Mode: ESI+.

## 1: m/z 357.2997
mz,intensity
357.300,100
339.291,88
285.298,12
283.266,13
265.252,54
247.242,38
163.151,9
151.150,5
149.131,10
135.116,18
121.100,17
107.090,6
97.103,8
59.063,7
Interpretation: C21H41O4+; most likely C21H40O4 as [M+H]+. No structure assigned. A better scan would help confirm this. It comes off at 3.2 min.
Peaks: m/z 97.103 C7H13+ | m/z 247.242 C18H31+ | m/z 265.252 C18H33O+ | m/z 283.266 C18H35O2+ | m/z 339.291 C21H39O3+ | m/z 357.300 C21H41O4+ (precursor)

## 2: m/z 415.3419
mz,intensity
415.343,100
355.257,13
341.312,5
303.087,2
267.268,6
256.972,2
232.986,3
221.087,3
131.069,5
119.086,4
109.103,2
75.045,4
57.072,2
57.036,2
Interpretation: Tentative composition C24H47O5+. A better scan would help confirm this. It comes off at 3.4 min.

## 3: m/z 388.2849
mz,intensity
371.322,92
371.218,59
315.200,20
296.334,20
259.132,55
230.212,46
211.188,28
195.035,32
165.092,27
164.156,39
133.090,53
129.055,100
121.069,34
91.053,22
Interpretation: Tentative composition C24H38NO3+. It comes off at 3.4 min.

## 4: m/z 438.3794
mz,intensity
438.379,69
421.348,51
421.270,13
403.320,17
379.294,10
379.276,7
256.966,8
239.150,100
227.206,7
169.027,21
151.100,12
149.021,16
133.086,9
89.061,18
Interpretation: C23H52NO6+; most likely C23H48O6 as [M+NH4]+. No structure assigned. A better scan would help confirm this. It comes off at 3.1 min.
Structure candidates for C23H48O6 [M+NH4]+, most likely first: 2-[2-[2-[2-(2-tridecoxyethoxy)ethoxy]ethoxy]ethoxy]ethanol, CCCCCCCCCCCCCOCCOCCOCCOCCOCCO, p=0.34 | other, p=0.66
Peaks: m/z 151.100 C9H13NO+• | m/z 239.150 C10H23O6+ | m/z 438.379 C23H52NO6+ (precursor)

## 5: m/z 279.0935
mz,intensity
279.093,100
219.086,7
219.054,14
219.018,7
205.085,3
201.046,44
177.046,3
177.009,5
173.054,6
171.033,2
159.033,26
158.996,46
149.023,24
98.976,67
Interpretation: Ion formula C18H16OP+; adduct and structure open. Some main peaks are unassigned, so the spectrum may be mixed. It comes off at 3.4 min.

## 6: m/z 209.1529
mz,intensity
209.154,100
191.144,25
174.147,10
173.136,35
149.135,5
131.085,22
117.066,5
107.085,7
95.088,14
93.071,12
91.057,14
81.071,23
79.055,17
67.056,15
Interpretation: Ion formula C13H21O2+; adduct and structure open. A better scan would help confirm this. It comes off at 3.1 min.

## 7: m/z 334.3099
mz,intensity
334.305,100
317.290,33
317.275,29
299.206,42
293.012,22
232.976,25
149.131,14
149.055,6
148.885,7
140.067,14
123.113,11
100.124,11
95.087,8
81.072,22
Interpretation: Unassigned. It comes off at 3.4 min.

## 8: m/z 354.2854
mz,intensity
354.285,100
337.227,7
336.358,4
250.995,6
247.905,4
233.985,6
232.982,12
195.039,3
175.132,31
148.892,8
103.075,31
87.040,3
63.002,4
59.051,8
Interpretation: Tentative composition C17H40NO6+. A better scan would help confirm this. It comes off at 3.1 min.

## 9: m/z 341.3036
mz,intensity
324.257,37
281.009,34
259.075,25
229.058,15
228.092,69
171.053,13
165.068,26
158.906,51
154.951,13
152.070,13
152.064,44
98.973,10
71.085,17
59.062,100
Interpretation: Tentative composition C21H41O3+. Another ion of the same compound would help confirm this. It comes off at 3.4 min.

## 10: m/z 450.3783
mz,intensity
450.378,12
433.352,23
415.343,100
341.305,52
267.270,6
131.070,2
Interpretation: Tentatively 3-(2,3-Dihydroxypropoxy)-2-hydroxypropyl stearate, CCCCCCCCCCCCCCCCCC(=O)OCC(O)COCC(O)CO or a related isomer (C24H48O6, [M+NH4]+). It comes off at 3.4 min.
Structure candidates for C24H48O6 [M+NH4]+, most likely first: 3-(2,3-Dihydroxypropoxy)-2-hydroxypropyl stearate, CCCCCCCCCCCCCCCCCC(=O)OCC(O)COCC(O)CO, p=0.65 | CC(C)CCCCCCCCCCCCCCC(=O)OCC(O)COCC(O)CO, p=0.09 | CCCCCCCCCCCCCCCCCC(=O)OC(CO)COCC(O)CO, p=0.04 | [2-(2,3-dihydroxypropoxy)-3-hydroxypropyl] octadecanoate, CCCCCCCCCCCCCCCCCC(=O)OCC(CO)OCC(O)CO, p=0.04 | other, p=0.18
Peaks: m/z 341.305 C21H41O3+ | m/z 415.343 C24H47O5+ | m/z 433.352 C24H49O6+ | m/z 450.378 C24H52NO6+ (precursor)

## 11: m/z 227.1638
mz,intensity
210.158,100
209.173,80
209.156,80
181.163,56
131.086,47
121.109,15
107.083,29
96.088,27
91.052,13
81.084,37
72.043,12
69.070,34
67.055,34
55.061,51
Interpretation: Small ions: 69.070 C5H9+, 67.055 C5H7+. It comes off at 3.4 min.

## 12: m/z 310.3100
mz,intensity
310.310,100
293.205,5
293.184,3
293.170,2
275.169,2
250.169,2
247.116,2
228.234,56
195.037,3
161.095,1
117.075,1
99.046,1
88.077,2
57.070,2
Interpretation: Tentatively N-cyclohexyltetradecanamide, CCCCCCCCCCCCCC(=O)NC1CCCCC1 or a related isomer (C20H39NO, [M+H]+). It comes off at 3.3 min.
Structure candidates for C20H39NO [M+H]+, most likely first: N-cyclohexyltetradecanamide, CCCCCCCCCCCCCC(=O)NC1CCCCC1, p=0.62 | other, p=0.38
Peaks: m/z 228.234 C14H30NO+ | m/z 310.310 C20H40NO+ (precursor)

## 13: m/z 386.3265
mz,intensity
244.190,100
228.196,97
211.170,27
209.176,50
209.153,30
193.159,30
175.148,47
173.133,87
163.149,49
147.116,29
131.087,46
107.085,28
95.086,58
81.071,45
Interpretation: Tentative composition C22H44NO4+. Another ion of the same compound would help confirm this. It comes off at 3.1 min.
Peaks: m/z 81.071 C6H9+ | m/z 95.086 C7H11+ | m/z 107.085 C8H11+ | m/z 131.087 C10H11+ | m/z 147.116 C11H15+ | m/z 163.149 C12H19+ | m/z 173.133 C13H17+ | m/z 175.148 C13H19+ | m/z 193.159 C13H21O+ | m/z 209.153 C13H21O2+ | m/z 211.170 C13H23O2+ | m/z 228.196 C13H26NO2+ | m/z 244.190 C13H26NO3+

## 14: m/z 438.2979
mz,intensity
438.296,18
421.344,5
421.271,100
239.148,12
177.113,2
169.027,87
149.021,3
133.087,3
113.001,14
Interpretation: Tentative composition C21H45NO6P+. The call may need more than this one scan. It comes off at 3.4 min.
Peaks: m/z 113.001 CH6O4P+ | m/z 169.027 C4H10O5P+ | m/z 421.271 C21H42O6P+ | m/z 438.296 C21H45NO6P+ (precursor)

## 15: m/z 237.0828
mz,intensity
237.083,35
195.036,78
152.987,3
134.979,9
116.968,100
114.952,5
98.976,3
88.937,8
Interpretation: Probably not a sample metabolite as such: calcium adduct ion, CaC8H21O3S+. It comes off at 3.4 min.

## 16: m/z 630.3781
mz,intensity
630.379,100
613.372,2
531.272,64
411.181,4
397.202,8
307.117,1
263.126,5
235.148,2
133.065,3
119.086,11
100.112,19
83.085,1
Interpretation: Small ions: 119.086 C9H11+, 100.112 C6H14N+. It comes off at 3.1 min.

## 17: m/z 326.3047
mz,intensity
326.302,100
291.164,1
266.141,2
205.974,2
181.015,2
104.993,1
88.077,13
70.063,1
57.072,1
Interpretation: Small ions: 88.077 C4H10NO+. Tentative formulas, best first: C20H40NO2+ 0.31. It comes off at 3.1 min.

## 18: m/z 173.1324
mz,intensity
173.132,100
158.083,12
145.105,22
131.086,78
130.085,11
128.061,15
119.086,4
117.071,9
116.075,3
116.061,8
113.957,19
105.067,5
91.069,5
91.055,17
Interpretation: Ion formula C13H17+; adduct and structure open. A better scan would help confirm this. It comes off at 3.1 min.
Structure candidates for C13H18O [M+H-H2O]+, most likely first: 2-(5,6,7,8-tetrahydronaphthalen-2-yl)propan-2-ol, CC(C)(O)c1ccc2c(c1)CCCC2, p=0.28 | 2-(5,6,7,8-tetrahydronaphthalen-1-yl)propan-2-ol, CC(C)(O)c1cccc2c1CCCC2, p=0.04 | other, p=0.68
Peaks: m/z 91.055 C7H7+ | m/z 116.061 C9H8+• | m/z 117.071 C9H9+ | m/z 119.086 C9H11+ | m/z 131.086 C10H11+ | m/z 173.132 C13H17+ (precursor)

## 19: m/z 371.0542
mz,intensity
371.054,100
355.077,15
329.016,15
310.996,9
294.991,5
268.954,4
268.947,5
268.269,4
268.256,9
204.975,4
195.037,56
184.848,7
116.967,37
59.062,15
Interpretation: Tentative composition C22H11O6+. Possibly formed in the source. Some main peaks are unassigned, so the spectrum may be mixed. It comes off at 3.4 min.

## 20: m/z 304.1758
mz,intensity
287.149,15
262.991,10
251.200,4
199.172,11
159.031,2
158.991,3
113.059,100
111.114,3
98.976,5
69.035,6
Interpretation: [M+NH4]+ of C14H22O6, probably C=C(C)C(=O)OCCOCCOCCOC(=O)C(=C)C. It comes off at 3.4 min.
Structure candidates for C14H22O6 [M+NH4]+, most likely first: C=C(C)C(=O)OCCOCCOCCOC(=O)C(=C)C, p=0.79 | other, p=0.21
Peaks: m/z 69.035 C4H5O+ | m/z 113.059 C6H9O2+ | m/z 287.149 C14H23O6+

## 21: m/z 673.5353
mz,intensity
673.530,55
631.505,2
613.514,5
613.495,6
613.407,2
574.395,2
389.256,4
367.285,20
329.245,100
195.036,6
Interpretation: Tentative formulas, best first: C37H73N2O8+ 0.11. It comes off at 3.3 min.

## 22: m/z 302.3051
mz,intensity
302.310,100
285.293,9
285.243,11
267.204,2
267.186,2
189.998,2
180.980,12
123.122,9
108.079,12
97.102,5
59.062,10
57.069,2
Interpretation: Small ions: 97.102 C7H13+, 59.062 C2H7N2+, 57.069 C4H9+. It comes off at 3.3 min.

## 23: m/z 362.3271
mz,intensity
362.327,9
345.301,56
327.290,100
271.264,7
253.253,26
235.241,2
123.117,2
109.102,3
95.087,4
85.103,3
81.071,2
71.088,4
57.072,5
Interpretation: Probably MG 17:0, C20H40O4, as [M+NH4]+. It comes off at 3.2 min.
Peaks: m/z 95.087 C7H11+ | m/z 253.253 C17H33O+ | m/z 271.264 C17H35O2+ | m/z 327.290 C20H39O3+ | m/z 345.301 C20H41O4+ | m/z 362.327 C20H44NO4+ (precursor)

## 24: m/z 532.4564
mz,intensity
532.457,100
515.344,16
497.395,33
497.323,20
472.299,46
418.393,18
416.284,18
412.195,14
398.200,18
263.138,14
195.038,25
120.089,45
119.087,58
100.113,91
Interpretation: Small ions: 100.113 C6H14N+. It comes off at 3.5 min.

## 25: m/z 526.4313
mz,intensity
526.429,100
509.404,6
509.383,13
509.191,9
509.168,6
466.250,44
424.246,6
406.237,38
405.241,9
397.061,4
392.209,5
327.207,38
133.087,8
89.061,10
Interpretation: Ion formula C27H60NO8+; adduct and structure open. A better scan would help confirm this. Some main peaks are unassigned, so the spectrum may be mixed. It comes off at 3.2 min.

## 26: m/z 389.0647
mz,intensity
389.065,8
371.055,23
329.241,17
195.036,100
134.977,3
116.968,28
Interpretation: The ion at 195.036 would be the monomer if this is a proton-bound dimer. Mass differences fit H2O to 371.055. It comes off at 3.3 min.

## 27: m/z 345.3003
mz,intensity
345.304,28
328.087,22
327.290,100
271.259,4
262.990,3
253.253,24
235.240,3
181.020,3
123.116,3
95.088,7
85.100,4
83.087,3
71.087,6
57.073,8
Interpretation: A weak lead: MG 17:0, C20H40O4, [M+H]+. A better scan would help confirm this. It comes off at 3.2 min.
Peaks: m/z 253.253 C17H33O+ | m/z 327.290 C20H39O3+ | m/z 345.304 C20H41O4+ (precursor)

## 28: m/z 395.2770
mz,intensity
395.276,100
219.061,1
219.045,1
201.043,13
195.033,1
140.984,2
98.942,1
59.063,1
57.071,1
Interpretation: Ion formula C21H40NaO5+; adduct and structure open. Another ion of the same compound would help confirm this. It comes off at 3.3 min.

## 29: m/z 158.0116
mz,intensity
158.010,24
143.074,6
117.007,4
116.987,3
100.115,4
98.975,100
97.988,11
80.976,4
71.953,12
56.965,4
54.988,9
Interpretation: Likely inorganic or metal-containing ion. It comes off at 3.1 min.

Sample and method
Sample origin: Homo sapiens
Method: positive mode QTOF
Material: fasted plasma
Clinical group: bipolar disorder (type I)
Title: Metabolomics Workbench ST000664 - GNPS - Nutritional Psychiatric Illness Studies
